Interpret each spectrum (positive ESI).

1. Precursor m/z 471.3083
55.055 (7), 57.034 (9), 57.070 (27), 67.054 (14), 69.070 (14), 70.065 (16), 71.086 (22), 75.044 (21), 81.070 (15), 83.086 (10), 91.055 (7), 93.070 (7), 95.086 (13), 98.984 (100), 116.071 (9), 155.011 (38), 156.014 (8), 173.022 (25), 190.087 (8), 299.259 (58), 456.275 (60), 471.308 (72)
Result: Fragments with one fitting formula: 116.071 C5H10NO2+, 95.086 C7H11+, 93.070 C7H9+, 91.055 C7H7+, 83.086 C6H11+, 81.070 C6H9+, 75.044 C3H7O2+, 71.086 C5H11+, 70.065 C4H8N+, 69.070 C5H9+, 67.054 C5H7+, 57.070 C4H9+, 57.034 C3H5O+, 55.055 C4H7+. No formula scored well. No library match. It comes off at 489 s.

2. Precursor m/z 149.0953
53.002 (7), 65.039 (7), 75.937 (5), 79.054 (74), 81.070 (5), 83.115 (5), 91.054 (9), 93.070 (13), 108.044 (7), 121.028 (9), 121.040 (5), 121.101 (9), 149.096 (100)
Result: C10H13O+; most likely C10H12O as [M+H]+. No structure assigned. It comes off at 492 s.
Chance of each structure for C10H12O [M+H]+: 0.23 Cuminaldehyde, CC(C)c1ccc(C=O)cc1; 0.03 2-(2-methylcyclopenta-1,4-dien-1-yl)but-2-enal, CC=C(C=O)C1=C(C)CC=C1; 0.74 none of these
Peak assignments: m/z 149.096 C10H13O+ precursor; m/z 121.101 C9H13+ (CO lost); m/z 93.070 C7H9+ (C3H4O lost); m/z 91.054 C7H7+ (C3H6O lost); m/z 81.070 C6H9+ (C4H4O lost); m/z 79.054 C6H7+ (C4H6O lost); m/z 65.039 C5H5+ (C5H8O lost); m/z 53.002 C3HO+ (C7H12 lost)

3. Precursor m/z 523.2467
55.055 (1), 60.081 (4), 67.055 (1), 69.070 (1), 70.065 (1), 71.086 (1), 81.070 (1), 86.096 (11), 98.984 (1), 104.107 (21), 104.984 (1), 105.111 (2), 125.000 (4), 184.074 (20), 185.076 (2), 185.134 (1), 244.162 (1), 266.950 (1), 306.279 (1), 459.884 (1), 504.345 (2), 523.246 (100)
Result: Fragments with one fitting formula: 104.107 C5H14NO+, 86.096 C5H12N+, 60.081 C3H10N+. No formula scored well. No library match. It comes off at 504 s.

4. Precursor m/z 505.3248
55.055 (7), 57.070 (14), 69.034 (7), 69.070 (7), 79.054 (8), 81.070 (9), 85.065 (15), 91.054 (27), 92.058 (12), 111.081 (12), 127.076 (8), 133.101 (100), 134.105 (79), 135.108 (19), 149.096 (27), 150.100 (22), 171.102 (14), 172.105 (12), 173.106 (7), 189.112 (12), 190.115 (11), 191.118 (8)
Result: Fragments with one fitting formula: 171.102 C9H15O3+, 149.096 C10H13O+, 133.101 C10H13+, 127.076 C7H11O2+, 111.081 C7H11O+, 91.054 C7H7+, 85.065 C5H9O+, 81.070 C6H9+, 79.054 C6H7+, 69.070 C5H9+, 69.034 C4H5O+, 57.070 C4H9+, 55.055 C4H7+. No formula scored well. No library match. It comes off at 488 s.

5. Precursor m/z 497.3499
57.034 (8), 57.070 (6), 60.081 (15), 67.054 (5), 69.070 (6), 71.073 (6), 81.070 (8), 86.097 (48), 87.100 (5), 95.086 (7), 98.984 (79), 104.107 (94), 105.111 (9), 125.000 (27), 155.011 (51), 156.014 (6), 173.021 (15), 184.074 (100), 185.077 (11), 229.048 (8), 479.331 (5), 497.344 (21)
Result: Fragments with one fitting formula: 104.107 C5H14NO+, 95.086 C7H11+, 86.097 C5H12N+, 81.070 C6H9+, 69.070 C5H9+, 67.054 C5H7+, 60.081 C3H10N+, 57.070 C4H9+, 57.034 C3H5O+. No formula scored well. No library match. It comes off at 494 s.

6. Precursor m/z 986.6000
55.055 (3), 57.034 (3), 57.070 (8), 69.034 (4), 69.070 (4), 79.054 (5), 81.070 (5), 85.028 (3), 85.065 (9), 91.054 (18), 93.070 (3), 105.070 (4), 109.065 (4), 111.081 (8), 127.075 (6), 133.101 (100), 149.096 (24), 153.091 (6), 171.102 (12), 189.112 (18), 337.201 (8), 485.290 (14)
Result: [2M+NH4]+ of C29H40O6, probably CCCc1ccc(C2OC(C(O)CO)C3OC(c4ccc(CCC)cc4)OC(CCC)C3O2)cc1. Likely class: Benzene and substituted derivatives. Another ion of the same compound would help confirm this. It comes off at 489 s.
Peak assignments: m/z 485.290 C29H41O6+; m/z 337.201 C19H29O5+; m/z 189.112 C9H17O4+; m/z 171.102 C9H15O3+; m/z 153.091 C9H13O2+; m/z 149.096 C10H13O+; m/z 133.101 C10H13+; m/z 127.075 C7H11O2+; m/z 111.081 C7H11O+; m/z 105.070 C8H9+; m/z 91.054 C7H7+ benzyl/tropylium; m/z 85.065 C5H9O+; m/z 81.070 C6H9+; m/z 79.054 C6H7+; m/z 69.070 C5H9+; m/z 69.034 C4H5O+; m/z 57.070 C4H9+

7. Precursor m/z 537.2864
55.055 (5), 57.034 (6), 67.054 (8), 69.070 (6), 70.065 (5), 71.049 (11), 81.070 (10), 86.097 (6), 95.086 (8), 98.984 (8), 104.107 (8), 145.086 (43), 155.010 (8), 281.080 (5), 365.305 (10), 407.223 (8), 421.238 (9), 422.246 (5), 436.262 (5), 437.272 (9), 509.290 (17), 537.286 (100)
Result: Tentative composition C33H37N4O3+. This scan alone may not settle the call. It comes off at 500 s.
Chance of each structure for C33H36N4O3 [M+H]+: 0.14 C=Cc1c(C)c2cc3nc(c(C)c4nc(cc5[nH]c(cc1[nH]2)c(C)c5CC)C(C)=C4)C(CCC(=O)OC=O)C3C; 0.08 C=Cc1c2[nH]c(c1C)C=C1NC(=C3CC(=O)OC(=O)c4c3[nH]c(c4C)C=c3[nH]c(c(C)c3CC)=C2)C(CC)C1C; 0.78 none of these
Peak assignments: m/z 537.286 C33H37N4O3+ precursor; m/z 509.290 C32H37N4O2+ (CO lost); m/z 422.246 C25H32N3O3+ (C8H5N lost); m/z 421.238 C28H29N4+ (C5H8O3 lost); m/z 407.223 C27H27N4+ (C6H10O3 lost); m/z 281.080 C15H11N3O3+•; m/z 145.086 C7H13O3+; m/z 104.107 C5H14NO+; m/z 95.086 C7H11+; m/z 86.097 C5H12N+; m/z 81.070 C6H9+; m/z 71.049 C4H7O+; m/z 70.065 C4H8N+; m/z 69.070 C5H9+; m/z 67.054 C5H7+; m/z 57.034 C3H5O+; m/z 55.055 C4H7+

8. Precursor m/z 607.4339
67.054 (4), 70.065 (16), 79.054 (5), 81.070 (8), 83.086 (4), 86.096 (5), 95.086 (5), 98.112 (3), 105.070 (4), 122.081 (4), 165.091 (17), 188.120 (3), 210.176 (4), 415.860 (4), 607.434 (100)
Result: Fragments with one fitting formula: 122.081 C4H12NO3+, 105.070 C8H9+, 95.086 C7H11+, 86.096 C5H12N+, 83.086 C6H11+, 81.070 C6H9+, 79.054 C6H7+, 70.065 C4H8N+, 67.054 C5H7+. Candidate ion formulas, none certain: C34H59N2O7+, score 0.30. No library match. It comes off at 507 s.

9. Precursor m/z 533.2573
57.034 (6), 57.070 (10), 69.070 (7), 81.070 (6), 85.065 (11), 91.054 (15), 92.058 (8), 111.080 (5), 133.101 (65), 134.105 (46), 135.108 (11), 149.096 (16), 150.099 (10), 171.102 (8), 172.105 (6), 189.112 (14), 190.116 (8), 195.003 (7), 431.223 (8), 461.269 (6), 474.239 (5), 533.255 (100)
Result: Fragments with one fitting formula: 171.102 C9H15O3+, 149.096 C10H13O+, 133.101 C10H13+, 111.080 C7H11O+, 91.054 C7H7+, 85.065 C5H9O+, 81.070 C6H9+, 69.070 C5H9+, 57.070 C4H9+, 57.034 C3H5O+. No formula scored well. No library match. It comes off at 518 s.

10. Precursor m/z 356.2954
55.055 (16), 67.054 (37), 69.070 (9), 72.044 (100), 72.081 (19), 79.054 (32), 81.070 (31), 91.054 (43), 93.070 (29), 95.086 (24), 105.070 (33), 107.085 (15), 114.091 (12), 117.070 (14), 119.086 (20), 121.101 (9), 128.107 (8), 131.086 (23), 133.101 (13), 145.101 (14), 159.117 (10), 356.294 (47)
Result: A weak lead: FA 22:6 amide of dimethylamine, C24H37NO, [M+H]+. It comes off at 508 s.
Peak assignments: m/z 356.294 C24H38NO+ precursor; m/z 159.117 C12H15+ (C12H23NO lost); m/z 145.101 C11H13+; m/z 133.101 C10H13+; m/z 131.086 C10H11+; m/z 128.107 C7H14NO+; m/z 121.101 C9H13+; m/z 119.086 C9H11+; m/z 117.070 C9H9+; m/z 114.091 C6H12NO+; m/z 107.085 C8H11+; m/z 105.070 C8H9+; m/z 95.086 C7H11+; m/z 93.070 C7H9+; m/z 91.054 C7H7+; m/z 81.070 C6H9+; m/z 79.054 C6H7+; m/z 72.081 C4H10N+; m/z 72.044 C3H6NO+; m/z 69.070 C5H9+; m/z 67.054 C5H7+; m/z 55.055 C4H7+

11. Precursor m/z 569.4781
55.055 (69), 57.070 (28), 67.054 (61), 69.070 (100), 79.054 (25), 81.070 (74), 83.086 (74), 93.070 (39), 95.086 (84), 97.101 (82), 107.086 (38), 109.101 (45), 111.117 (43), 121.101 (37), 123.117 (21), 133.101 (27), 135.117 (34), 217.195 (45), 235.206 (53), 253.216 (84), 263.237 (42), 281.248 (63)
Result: Fragments with one fitting formula: 135.117 C10H15+, 133.101 C10H13+, 123.117 C9H15+, 121.101 C9H13+, 111.117 C8H15+, 109.101 C8H13+, 107.086 C8H11+, 97.101 C7H13+, 95.086 C7H11+, 93.070 C7H9+, 83.086 C6H11+, 81.070 C6H9+, 79.054 C6H7+, 69.070 C5H9+, 67.054 C5H7+, 57.070 C4H9+, 55.055 C4H7+. No formula scored well. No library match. It comes off at 521 s.

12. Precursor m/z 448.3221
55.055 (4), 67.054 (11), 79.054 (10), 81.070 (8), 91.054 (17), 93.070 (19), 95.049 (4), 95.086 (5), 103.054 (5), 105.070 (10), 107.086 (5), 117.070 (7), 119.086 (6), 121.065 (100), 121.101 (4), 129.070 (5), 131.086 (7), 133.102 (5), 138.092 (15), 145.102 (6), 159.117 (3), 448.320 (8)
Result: C28H43NNaO2+; most likely C28H43NO2 as [M+Na]+. No structure assigned. It comes off at 487 s.
Peak assignments: m/z 448.320 C28H43NNaO2+ precursor; m/z 145.102 C11H13+; m/z 138.092 C8H12NO+; m/z 133.102 C10H13+; m/z 131.086 C10H11+; m/z 129.070 C10H9+; m/z 121.065 C8H9O+; m/z 119.086 C9H11+; m/z 117.070 C9H9+; m/z 107.086 C8H11+; m/z 105.070 C8H9+; m/z 103.054 C8H7+; m/z 95.086 C7H11+; m/z 95.049 C6H7O+; m/z 93.070 C7H9+; m/z 91.054 C7H7+; m/z 81.070 C6H9+; m/z 79.054 C6H7+; m/z 67.054 C5H7+

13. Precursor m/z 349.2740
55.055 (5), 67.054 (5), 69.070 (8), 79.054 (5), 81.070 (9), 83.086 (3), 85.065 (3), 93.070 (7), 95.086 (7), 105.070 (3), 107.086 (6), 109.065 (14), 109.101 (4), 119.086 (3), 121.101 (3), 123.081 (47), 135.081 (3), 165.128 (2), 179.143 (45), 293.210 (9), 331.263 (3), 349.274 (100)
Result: [M+H]+ of C22H36O3; a weak lead is 12,15-Epoxy-13,14-dimethyleicosa-10,12,14-trienoic acid, CCCCCc1oc(C=CCCCCCCCCC(=O)O)c(C)c1C or something close to it. Likely class: Fatty Acyls. It comes off at 505 s.
Chance of each structure for C22H36O3 [M+H]+: 0.55 12,15-Epoxy-13,14-dimethyleicosa-10,12,14-trienoic acid, CCCCCc1oc(C=CCCCCCCCCC(=O)O)c(C)c1C; 0.45 none of these
Peak assignments: m/z 349.274 C22H37O3+ precursor; m/z 331.263 C22H35O2+ (H2O lost); m/z 293.210 C18H29O3+ (C4H8 lost); m/z 179.143 C12H19O+ (C10H18O2 lost); m/z 165.128 C11H17O+ (C11H20O2 lost); m/z 135.081 C9H11O+; m/z 123.081 C8H11O+; m/z 121.101 C9H13+; m/z 119.086 C9H11+; m/z 109.101 C8H13+; m/z 109.065 C7H9O+; m/z 107.086 C8H11+; m/z 105.070 C8H9+; m/z 95.086 C7H11+; m/z 93.070 C7H9+; m/z 85.065 C5H9O+; m/z 83.086 C6H11+; m/z 81.070 C6H9+; m/z 79.054 C6H7+; m/z 69.070 C5H9+; m/z 67.054 C5H7+; m/z 55.055 C4H7+

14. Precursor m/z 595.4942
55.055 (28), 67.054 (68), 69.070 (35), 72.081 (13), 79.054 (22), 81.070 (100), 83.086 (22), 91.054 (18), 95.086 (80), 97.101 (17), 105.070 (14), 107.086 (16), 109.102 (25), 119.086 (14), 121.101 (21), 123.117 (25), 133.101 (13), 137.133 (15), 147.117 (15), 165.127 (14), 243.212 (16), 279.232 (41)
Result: Fragments with one fitting formula: 165.127 C11H17O+, 147.117 C11H15+, 137.133 C10H17+, 133.101 C10H13+, 123.117 C9H15+, 121.101 C9H13+, 119.086 C9H11+, 109.102 C8H13+, 107.086 C8H11+, 105.070 C8H9+, 97.101 C7H13+, 95.086 C7H11+, 91.054 C7H7+, 83.086 C6H11+, 81.070 C6H9+, 79.054 C6H7+, 72.081 C4H10N+, 69.070 C5H9+, 67.054 C5H7+, 55.055 C4H7+. No formula scored well. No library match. It comes off at 525 s.

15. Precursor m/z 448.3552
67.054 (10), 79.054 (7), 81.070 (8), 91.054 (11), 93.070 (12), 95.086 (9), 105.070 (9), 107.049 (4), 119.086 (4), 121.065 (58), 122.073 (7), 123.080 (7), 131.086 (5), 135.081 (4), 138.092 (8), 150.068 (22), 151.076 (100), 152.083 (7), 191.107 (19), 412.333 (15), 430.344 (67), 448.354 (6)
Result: Mass differences fit H2O to 430.344, 2 H2O to 412.333. Candidate ion formulas, none certain: C26H46N3O3+, score 0.82. If right, neutral C26H45N3O3, [M+H]+. Assuming C26H46N3O3+: fragment formulas: 430.344 C26H44N3O2+, 412.333 C26H42N3O+, 191.107 C12H15O2+, 151.076 C9H11O2+, 138.092 C8H12NO+, 135.081 C9H11O+, 131.086 C10H11+, 123.080 C8H11O+, 121.065 C8H9O+, 119.086 C9H11+, 107.049 C7H7O+, 105.070 C8H9+, 95.086 C7H11+, 93.070 C7H9+, 91.054 C7H7+, 81.070 C6H9+, 79.054 C6H7+, 67.054 C5H7+. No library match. It comes off at 491 s.

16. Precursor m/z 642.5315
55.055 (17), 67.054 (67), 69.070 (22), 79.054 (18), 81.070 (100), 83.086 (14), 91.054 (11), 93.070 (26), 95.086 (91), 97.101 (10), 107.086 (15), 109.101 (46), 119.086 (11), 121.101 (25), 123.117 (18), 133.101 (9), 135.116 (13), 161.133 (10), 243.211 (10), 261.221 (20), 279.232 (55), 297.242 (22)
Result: Tentative composition C37H72NO7+. It comes off at 513 s.
Peak assignments: m/z 297.242 C18H33O3+; m/z 279.232 C18H31O2+; m/z 261.221 C18H29O+; m/z 243.211 C18H27+; m/z 161.133 C12H17+; m/z 135.116 C10H15+; m/z 133.101 C10H13+; m/z 123.117 C9H15+; m/z 121.101 C9H13+; m/z 119.086 C9H11+; m/z 109.101 C8H13+; m/z 107.086 C8H11+; m/z 97.101 C7H13+; m/z 95.086 C7H11+; m/z 93.070 C7H9+; m/z 91.054 C7H7+; m/z 83.086 C6H11+; m/z 81.070 C6H9+; m/z 79.054 C6H7+; m/z 69.070 C5H9+; m/z 67.054 C5H7+; m/z 55.055 C4H7+

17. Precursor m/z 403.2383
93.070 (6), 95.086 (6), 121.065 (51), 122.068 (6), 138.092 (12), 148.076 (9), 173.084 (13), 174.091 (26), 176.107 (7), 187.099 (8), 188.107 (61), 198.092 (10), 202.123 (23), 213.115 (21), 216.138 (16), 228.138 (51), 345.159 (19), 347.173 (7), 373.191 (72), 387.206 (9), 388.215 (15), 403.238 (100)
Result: Candidate ion formulas, none certain: C26H31N2O2+, score 0.75. If right, neutral C26H30N2O2, [M+H]+. Assuming C26H31N2O2+: peaks explained: 387.206 C25H27N2O2+, 373.191 C24H25N2O2+, 345.159 C22H21N2O2+, 228.138 C15H18NO+, 202.123 C13H16NO+, 198.092 C13H12NO+, 188.107 C12H14NO+, 176.107 C11H14NO+, 174.091 C11H12NO+, 148.076 C9H10NO+, 138.092 C8H12NO+, 121.065 C8H9O+, 95.086 C7H11+, 93.070 C7H9+. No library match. It comes off at 520 s.

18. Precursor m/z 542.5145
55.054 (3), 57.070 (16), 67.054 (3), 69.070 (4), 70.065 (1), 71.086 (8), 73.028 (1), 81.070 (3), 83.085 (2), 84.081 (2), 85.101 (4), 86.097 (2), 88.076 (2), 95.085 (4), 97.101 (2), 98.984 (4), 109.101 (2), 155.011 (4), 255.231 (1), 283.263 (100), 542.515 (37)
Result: Candidate ion formulas, none certain: C33H68NO4+, score 0.89. Assuming C33H68NO4+: peaks explained: 283.263 C18H35O2+, 95.085 C7H11+, 71.086 C5H11+, 57.070 C4H9+. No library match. It comes off at 496 s.

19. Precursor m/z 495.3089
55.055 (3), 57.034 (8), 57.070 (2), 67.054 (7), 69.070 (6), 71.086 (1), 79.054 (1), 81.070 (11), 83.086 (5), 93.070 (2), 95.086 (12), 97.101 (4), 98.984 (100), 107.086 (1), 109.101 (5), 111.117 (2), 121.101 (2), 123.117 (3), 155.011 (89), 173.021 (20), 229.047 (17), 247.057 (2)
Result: C24H48O8P+; most likely C24H47O8P as [M+H]+. No structure assigned. Likely class: Glycerophospholipids. It comes off at 489 s.
Peak assignments: m/z 229.047 C6H14O7P+; m/z 173.021 C3H10O6P+; m/z 155.011 C3H8O5P+; m/z 109.101 C8H13+; m/z 98.984 H4O4P+; m/z 97.101 C7H13+; m/z 95.086 C7H11+; m/z 83.086 C6H11+; m/z 81.070 C6H9+; m/z 69.070 C5H9+; m/z 67.054 C5H7+; m/z 57.034 C3H5O+

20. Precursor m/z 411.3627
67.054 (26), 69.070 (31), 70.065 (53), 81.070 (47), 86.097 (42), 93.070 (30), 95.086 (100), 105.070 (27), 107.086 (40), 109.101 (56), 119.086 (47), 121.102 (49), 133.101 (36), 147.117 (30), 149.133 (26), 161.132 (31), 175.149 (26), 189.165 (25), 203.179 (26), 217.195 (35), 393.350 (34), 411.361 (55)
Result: Fragments with one fitting formula: 161.132 C12H17+, 149.133 C11H17+, 147.117 C11H15+, 133.101 C10H13+, 121.102 C9H13+, 119.086 C9H11+, 109.101 C8H13+, 107.086 C8H11+, 105.070 C8H9+, 95.086 C7H11+, 93.070 C7H9+, 86.097 C5H12N+, 81.070 C6H9+, 70.065 C4H8N+, 69.070 C5H9+, 67.054 C5H7+. No formula scored well. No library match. It comes off at 513 s.

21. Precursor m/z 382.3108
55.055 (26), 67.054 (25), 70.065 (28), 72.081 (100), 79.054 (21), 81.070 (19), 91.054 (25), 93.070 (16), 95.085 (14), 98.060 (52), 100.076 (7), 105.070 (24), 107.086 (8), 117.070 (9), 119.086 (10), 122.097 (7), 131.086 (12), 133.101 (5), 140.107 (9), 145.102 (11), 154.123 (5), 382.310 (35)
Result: A weak lead: FA 22:6 amide of pyrrolidine, C26H39NO, [M+H]+. It comes off at 518 s.
Peak assignments: m/z 382.310 C26H40NO+ precursor; m/z 154.123 C9H16NO+; m/z 145.102 C11H13+; m/z 140.107 C8H14NO+; m/z 133.101 C10H13+; m/z 131.086 C10H11+; m/z 122.097 C8H12N+; m/z 119.086 C9H11+; m/z 117.070 C9H9+; m/z 107.086 C8H11+; m/z 105.070 C8H9+; m/z 100.076 C5H10NO+; m/z 98.060 C5H8NO+; m/z 95.085 C7H11+; m/z 93.070 C7H9+; m/z 91.054 C7H7+; m/z 81.070 C6H9+; m/z 79.054 C6H7+; m/z 72.081 C4H10N+; m/z 70.065 C4H8N+; m/z 67.054 C5H7+; m/z 55.055 C4H7+

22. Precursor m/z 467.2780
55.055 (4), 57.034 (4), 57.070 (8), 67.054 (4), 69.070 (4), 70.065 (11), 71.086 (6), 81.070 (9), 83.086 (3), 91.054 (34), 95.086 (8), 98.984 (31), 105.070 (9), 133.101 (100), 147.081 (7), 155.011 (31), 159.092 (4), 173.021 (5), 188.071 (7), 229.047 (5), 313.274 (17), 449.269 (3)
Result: Fragments with one fitting formula: 133.101 C10H13+, 105.070 C8H9+, 95.086 C7H11+, 91.054 C7H7+, 81.070 C6H9+, 71.086 C5H11+, 70.065 C4H8N+, 57.070 C4H9+. No formula scored well. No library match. It comes off at 498 s.

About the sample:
Organism or sample type: Mus musculus
Instrument: Q Exactive
Method: Q Exactive
Strain: C57BL/6J
Material: feces
Dataset: Hyperglycemic Gut Antibiotic Resilience
